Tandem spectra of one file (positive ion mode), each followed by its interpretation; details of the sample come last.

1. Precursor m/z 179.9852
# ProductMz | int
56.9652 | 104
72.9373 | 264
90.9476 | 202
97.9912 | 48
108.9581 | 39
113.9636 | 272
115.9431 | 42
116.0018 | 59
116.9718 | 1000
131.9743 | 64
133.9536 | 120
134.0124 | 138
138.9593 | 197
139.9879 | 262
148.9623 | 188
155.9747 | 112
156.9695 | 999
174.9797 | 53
Likely iron adduct ion: FeC5H6N3O+. RT 2.1 min.

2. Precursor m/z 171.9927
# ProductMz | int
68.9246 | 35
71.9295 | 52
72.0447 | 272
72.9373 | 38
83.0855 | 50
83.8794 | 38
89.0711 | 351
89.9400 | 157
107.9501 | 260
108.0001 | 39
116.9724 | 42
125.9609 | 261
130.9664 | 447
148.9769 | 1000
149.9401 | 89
Reads as inorganic or metal-containing ion. RT 1.8 min.

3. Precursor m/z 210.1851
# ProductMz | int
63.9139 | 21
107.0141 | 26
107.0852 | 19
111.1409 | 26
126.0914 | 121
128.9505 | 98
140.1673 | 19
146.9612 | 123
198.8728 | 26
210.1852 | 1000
No confident match or formula. RT 2.3 min.

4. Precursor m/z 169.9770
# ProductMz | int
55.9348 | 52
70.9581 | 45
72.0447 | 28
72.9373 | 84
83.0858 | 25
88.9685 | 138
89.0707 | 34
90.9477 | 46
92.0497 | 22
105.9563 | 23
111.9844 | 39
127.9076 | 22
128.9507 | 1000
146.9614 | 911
Reads as inorganic or metal-containing ion. RT 2.1 min.

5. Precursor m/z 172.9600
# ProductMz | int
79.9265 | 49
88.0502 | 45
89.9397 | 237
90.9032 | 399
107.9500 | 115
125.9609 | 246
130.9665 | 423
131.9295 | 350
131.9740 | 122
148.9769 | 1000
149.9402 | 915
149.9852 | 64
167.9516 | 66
Reads as inorganic or metal-containing ion. RT 2.1 min.

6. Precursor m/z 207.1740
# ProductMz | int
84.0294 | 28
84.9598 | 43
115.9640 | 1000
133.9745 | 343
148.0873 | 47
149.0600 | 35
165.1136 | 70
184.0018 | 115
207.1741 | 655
Ion formula probably C14H23O+. This spectrum alone may not be enough to confirm it. Much of the strong signal is not assigned to this ion. RT 2.3 min.

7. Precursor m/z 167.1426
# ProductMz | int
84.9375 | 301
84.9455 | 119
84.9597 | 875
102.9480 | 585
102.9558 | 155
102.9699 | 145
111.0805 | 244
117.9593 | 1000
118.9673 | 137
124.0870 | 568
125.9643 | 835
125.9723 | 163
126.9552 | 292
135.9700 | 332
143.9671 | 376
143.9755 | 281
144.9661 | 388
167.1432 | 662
Ion formula probably C11H19O+. Much of the strong signal is not assigned to this ion. RT 2.3 min.

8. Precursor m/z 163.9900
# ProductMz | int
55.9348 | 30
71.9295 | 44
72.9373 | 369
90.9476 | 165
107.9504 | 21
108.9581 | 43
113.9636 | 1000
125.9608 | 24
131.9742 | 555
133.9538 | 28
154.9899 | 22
Reads as inorganic or metal-containing ion. RT 2.3 min.

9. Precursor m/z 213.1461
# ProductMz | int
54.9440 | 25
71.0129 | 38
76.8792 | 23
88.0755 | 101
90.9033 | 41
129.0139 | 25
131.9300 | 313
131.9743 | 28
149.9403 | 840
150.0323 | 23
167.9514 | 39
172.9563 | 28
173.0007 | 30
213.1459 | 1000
Reads as inorganic or metal-containing ion. RT 2.2 min.

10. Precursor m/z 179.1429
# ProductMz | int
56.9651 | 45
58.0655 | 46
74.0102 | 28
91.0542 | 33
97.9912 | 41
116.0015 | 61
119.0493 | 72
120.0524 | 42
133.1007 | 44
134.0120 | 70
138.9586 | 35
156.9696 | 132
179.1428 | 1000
Ion formula probably C12H19O+. This scan alone may not settle the call. RT 1.9 min.

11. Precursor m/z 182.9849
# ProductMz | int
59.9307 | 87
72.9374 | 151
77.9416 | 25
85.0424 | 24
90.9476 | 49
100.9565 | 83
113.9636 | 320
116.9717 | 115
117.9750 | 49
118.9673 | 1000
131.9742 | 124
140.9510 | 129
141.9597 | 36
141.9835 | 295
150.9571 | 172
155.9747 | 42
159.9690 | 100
Reads as inorganic or metal-containing ion. RT 2.2 min.

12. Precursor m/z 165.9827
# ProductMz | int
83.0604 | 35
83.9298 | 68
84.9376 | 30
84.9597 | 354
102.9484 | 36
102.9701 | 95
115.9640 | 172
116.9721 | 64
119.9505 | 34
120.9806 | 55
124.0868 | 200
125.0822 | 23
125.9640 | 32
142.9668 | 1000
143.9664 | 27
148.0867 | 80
Reads as inorganic or metal-containing ion. RT 2.1 min.

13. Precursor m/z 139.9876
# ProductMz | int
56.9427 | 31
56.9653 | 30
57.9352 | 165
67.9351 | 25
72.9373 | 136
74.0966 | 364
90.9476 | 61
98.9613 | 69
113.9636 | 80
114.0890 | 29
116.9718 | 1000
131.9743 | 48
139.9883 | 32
Reads as inorganic or metal-containing ion. RT 2.2 min.

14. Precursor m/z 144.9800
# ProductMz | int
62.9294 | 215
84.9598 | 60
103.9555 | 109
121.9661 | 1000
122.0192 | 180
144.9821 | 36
Reads as inorganic or metal-containing ion. RT 2.1 min.

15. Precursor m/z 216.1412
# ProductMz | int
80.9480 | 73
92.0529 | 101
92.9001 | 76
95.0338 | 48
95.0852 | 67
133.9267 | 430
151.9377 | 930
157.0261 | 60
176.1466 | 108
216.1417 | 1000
Ion formula probably C11H22NOS+. This scan alone may not settle the call. Much of the strong signal is not assigned to this ion. RT 2.2 min.

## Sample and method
Instrument: Q Exactive
Method: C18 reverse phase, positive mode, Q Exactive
Run type: blank
Study: ONR Primary - Stool
